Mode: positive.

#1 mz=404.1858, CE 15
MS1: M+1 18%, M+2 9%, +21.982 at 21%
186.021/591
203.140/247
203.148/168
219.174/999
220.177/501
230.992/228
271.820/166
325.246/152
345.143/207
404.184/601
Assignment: Not annotated. Observed at 471 s.

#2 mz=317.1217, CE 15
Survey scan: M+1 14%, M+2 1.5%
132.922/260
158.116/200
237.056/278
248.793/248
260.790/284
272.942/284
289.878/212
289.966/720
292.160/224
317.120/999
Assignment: Unassigned. Observed at 769 s.

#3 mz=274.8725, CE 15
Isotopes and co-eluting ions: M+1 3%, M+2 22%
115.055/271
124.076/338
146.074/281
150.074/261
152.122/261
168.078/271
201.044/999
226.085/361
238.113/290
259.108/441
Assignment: Not annotated. Observed at 803 s.

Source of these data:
MS platform: Waters SYNAPT G2-S
